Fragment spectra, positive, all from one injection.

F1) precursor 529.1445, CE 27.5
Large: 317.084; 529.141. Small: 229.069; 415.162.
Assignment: Ranked ion formulas (unconfirmed): C21H31NaO12P+ (score 0.42, explains 94%). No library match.

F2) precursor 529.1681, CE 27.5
Large: 367.115 [C19H20NaO6+]; 529.167 [C25H30NaO11+ precursor]. Small: 145.086 [C7H13O3+].
Assignment: Tentative composition C25H30NaO11+. Confidence 0.86.
Candidates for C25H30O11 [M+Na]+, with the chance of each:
  4,6,2',4'-Tetramethoxychalcone 2'-beta-glucoside, COc1ccc(C=CC(=O)c2c(OC)cc(OC)cc2OC2OC(CO)C(O)C(O)C2O)c(OC)c1 (12%)
  other (88%)

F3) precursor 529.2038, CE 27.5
Large: 367.151 [C20H24NaO5+]; 529.204 [C26H34NaO10+ precursor]. Small: 349.141; 368.155.
Assignment: C26H34NaO10+; most likely C26H34O10 as [M+Na]+. No structure assigned. Confidence 0.73.

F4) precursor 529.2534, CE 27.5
Large: 195.003 [C3H9NaO6P+]. Medium: 67.055 [C5H7+]; 81.070 [C6H9+]; 335.257; 529.252 [C24H43NaO9P+ precursor]. Small: 55.055 [C4H7+]; 57.034; 69.071; 79.055 [C6H7+]; 91.055 [C7H7+]; 93.070 [C7H9+]; 95.086 [C7H11+]; 105.070; 107.086 [C8H11+]; 109.101; 176.992 [C3H7NaO5P+].
Assignment: Probably LPG 18:3, C24H43O9P, as [M+Na]+. Confidence 0.70.

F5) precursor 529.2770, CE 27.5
Large: 529.277 [C28H42NaO8+ precursor]. Medium: 365.229 [C19H34NaO5+]. Small: 67.055; 80.040; 84.045; 147.044 [C9H7O2+]; 147.057; 159.857; 325.981; 512.281.
Assignment: Tentative composition C28H42NaO8+. Confidence 0.66.
Candidates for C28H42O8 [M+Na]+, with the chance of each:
  COCCCCCCOC(=O)CCCCC(=O)OCCCCCCOC(=O)c1ccc(C(C)=O)cc1 (12%)
  other (88%)

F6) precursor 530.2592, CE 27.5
Large: 165.055 [C9H9O3+]; 211.060 [C10H11O5+]. Medium: 193.049 [C10H9O4+]; 205.086 [C12H13O3+]; 251.092 [C13H15O5+]; 287.164 [C18H23O3+]; 333.169 [C19H25O5+]; 369.131. Small: 67.055 [C5H7+]; 69.070; 70.080; 79.055; 81.071 [C6H9+]; 85.029; 91.055 [C7H7+]; 107.086; 109.101 [C8H13+]; 127.039; 137.059 [C8H9O2+]; 147.044 [C9H7O2+]; 175.075; 177.055 [C10H9O3+]; 202.024; 203.068; 204.905; 207.102; 231.101 [C14H15O3+]; 235.060 [C12H11O5+]; 271.059 [C15H11O5+]; 299.166; 315.158; 339.121; 500.532.
Assignment: Tentative composition C25H40NO11+. Confidence 0.83.

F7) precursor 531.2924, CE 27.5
Large: 531.292 [C28H44NaO8+ precursor]. Medium: 367.245 [C19H36NaO5+]. Small: 88.123; 315.032; 334.711.
Assignment: Tentative composition C28H44NaO8+. Confidence 0.86.

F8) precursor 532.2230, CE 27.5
Large: 115.039 [C5H7O3+]. Medium: 97.029 [C5H5O2+]; 133.050 [C5H9O4+]; 259.081 [C11H15O7+]; 277.092 [C11H17O8+]. Small: 55.019 [C3H3O+]; 69.034 [C4H5O+]; 85.029 [C4H5O2+]; 87.045 [C4H7O2+]; 127.039 [C6H7O3+]; 145.050.
Assignment: Tentative composition C20H38NO15+. Confidence 0.70.
Candidates, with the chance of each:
  C=CCOC1OC(COC2OC(CO)C(O)C(O)C2O)C(O)C(O)C1OC1OC(CO)C(O)C1O as [M+NH4]+ (13%)
  COC1OC(CO)C(OC2OC(CO)C(OCCCCC(C(=O)O)C(=O)O)C(O)C2O)C(O)C1O as [M+NH4]+ (5%)
  NCCCOC1OC(COC2OC(CO)C(O)C(O)C2OC2OC(CO)C(O)C(O)C2O)C(O)C1O as [M+H]+ (5%)
  CC1COC(OC2COC(OC3COC(O)C(O)C3O)C(O)C2OC2OC(CO)C(O)C2O)C1O as [M+NH4]+ (4%)
  other (73%)

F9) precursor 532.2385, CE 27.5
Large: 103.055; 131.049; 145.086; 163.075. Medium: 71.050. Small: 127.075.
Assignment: Ranked ion formulas (unconfirmed): C24H38NO12+ (score 0.88, explains 96%). Top candidate: [M+NH4]+ of C24H34O12. If C24H38NO12+: fragments: 163.075 C10H11O2+, 145.086 C7H13O3+, 131.049 C9H7O+, 127.075 C7H11O2+, 103.055 C8H7+, 71.050 C4H7O+. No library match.

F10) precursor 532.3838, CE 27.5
Large: 57.071 [C4H9+ (piece *C(C)(C)C)]; 89.060; 121.065 [C8H9O+]; 133.086; 277.216 [C18H29O2+ (piece *CCOCCOc1ccc(C(C)(C)CC(C)(C)C)cc1)]; 403.232 [C20H35O8+ (piece *c1ccc(OCCOCCOCCOCCOCCOCCOCCO)cc1)]. Medium: 147.080 [C10H11O+]; 165.091 [C10H13O2+]; 177.112; 209.117 [C12H17O3+]; 233.190 [C16H25O+ (piece *CCOc1ccc(C(C)(C)CC(C)(C)C)cc1)]; 321.242; 515.358 [C28H51O8+]. Small: 87.045 [C4H7O2+]; 91.055 [C7H7+]; 93.070 [C7H9+]; 95.049 [C6H7O+]; 118.078; 119.049 [C8H7O+]; 119.086 [C9H11+]; 131.070 [C6H11O3+]; 135.080; 149.096 [C10H13O+]; 163.111; 221.138; 315.180 [C16H27O6+]; 359.205 [C18H31O7+]; 532.382 [C28H54NO8+ precursor].
Assignment: [M+NH4]+ of C28H50O8, probably CC(C)(C)CC(C)(C)c1ccc(OCCOCCOCCOCCOCCOCCOCCO)cc1. Class: Benzene and substituted derivatives. Confidence 0.76.
Candidates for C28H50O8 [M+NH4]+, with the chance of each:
  CC(C)(C)CC(C)(C)c1ccc(OCCOCCOCCOCCOCCOCCOCCO)cc1 (76%)
  other (24%)

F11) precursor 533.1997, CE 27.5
Large: 371.146 [C19H24NaO6+]; 533.199 [C25H34NaO11+ precursor]. Medium: 201.054 [C12H9O3+]. Small: 167.070 [C9H11O3+]; 189.054 [C11H9O3+]; 353.137; 372.148.
Assignment: Tentative composition C25H34NaO11+. Confidence 0.83.

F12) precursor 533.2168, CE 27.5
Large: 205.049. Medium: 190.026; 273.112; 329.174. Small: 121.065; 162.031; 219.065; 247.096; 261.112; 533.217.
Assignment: Ranked ion formulas (unconfirmed): C31H33O8+ (score 0.75, explains 94%). If C31H33O8+: assigned ions: 329.174 C20H25O4+, 273.112 C16H17O4+, 261.112 C15H17O4+, 219.065 C12H11O4+, 205.049 C11H9O4+. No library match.

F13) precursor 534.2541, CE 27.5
Large: 99.044 [C5H7O2+]. Medium: 71.050 [C4H7O+]; 133.065 [C9H9O+]; 137.060 [C8H9O2+]; 173.081 [C8H13O4+]; 337.164 [C18H25O6+]. Small: 70.066; 86.097; 100.112; 105.070 [C8H9+]; 165.091 [C10H13O2+]; 203.107 [C13H15O2+]; 221.117; 257.138 [C13H21O5+]; 281.138.
Assignment: Tentative composition C24H40NO12+. Confidence 0.83.

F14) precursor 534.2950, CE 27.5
Large: 104.107 [C5H14NO+]. Medium: 86.097 [C5H12N+]; 475.221 [C21H41KO7P+]; 534.295 [C24H50KNO7P+ precursor]. Small: 60.082 [C3H10N+]; 71.074.
Assignment: Probably LPC 16:0, C24H50NO7P, as [M+K]+. Confidence 0.82.

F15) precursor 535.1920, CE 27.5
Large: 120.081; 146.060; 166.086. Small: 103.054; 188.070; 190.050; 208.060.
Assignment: Ranked ion formulas (unconfirmed): C25H31N2O11+ (score 0.62, explains 97%). If C25H31N2O11+: fragment formulas: 208.060 C10H10NO4+, 190.050 C10H8NO3+, 188.070 C11H10NO2+, 166.086 C9H12NO2+, 146.060 C9H8NO+, 120.081 C8H10N+, 103.054 C8H7+. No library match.

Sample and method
Source given for the study: Clematis chinensis
MS platform: Q Exactive
Title: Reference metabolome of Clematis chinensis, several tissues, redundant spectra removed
